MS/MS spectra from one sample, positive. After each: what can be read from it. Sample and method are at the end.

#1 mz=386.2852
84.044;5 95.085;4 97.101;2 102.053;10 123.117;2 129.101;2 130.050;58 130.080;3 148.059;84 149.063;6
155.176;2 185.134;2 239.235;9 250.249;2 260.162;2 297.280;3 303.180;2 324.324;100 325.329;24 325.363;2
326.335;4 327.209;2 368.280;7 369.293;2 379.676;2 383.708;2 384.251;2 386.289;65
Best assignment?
Ion formula probably C21H40NO5+. It comes off at 389 s.
Possible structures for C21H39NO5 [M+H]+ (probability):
N-Palmitoyl glutamic acid, CCCCCCCCCCCCCCCC(=O)NC(CCC(=O)O)C(=O)O (0.22)
something else (0.78)
Assigned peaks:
386.289 = C21H40NO5+ precursor
368.280 = C21H38NO4+ (H2O lost)
239.235 = C16H31O+
148.059 = C5H10NO4+
130.050 = C5H8NO3+
84.044 = C4H6NO+

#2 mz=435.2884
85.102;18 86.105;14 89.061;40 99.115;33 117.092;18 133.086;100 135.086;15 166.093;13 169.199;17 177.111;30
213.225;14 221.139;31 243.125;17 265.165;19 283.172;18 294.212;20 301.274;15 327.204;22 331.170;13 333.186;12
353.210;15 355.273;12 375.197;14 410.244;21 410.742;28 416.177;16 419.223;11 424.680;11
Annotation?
By mass alone: 99.115 C7H15+, 89.061 C4H9O2+, 85.102 C6H13+. Possible markers: 89.061 (polyethylene glycol unit). It comes off at 391 s.

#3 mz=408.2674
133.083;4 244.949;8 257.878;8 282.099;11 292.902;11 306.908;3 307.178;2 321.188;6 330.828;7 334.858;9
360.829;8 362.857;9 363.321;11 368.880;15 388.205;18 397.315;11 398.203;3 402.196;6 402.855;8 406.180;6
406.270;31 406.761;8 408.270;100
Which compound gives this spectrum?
Ion formula probably C21H39NNaO5+. This ion alone may not settle the call. Some main peaks are unassigned, so the spectrum may be mixed. It comes off at 389 s.

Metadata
Organism: Homo sapiens
Acquired on: maXis
Method: C18 reverse phase, ESI positive, maXis
Material: facial skin swab
Extract: ethanol-water 1:1
Clinical group: healthy
Project: Shiseido skin samples
Tags: skin, beauty products
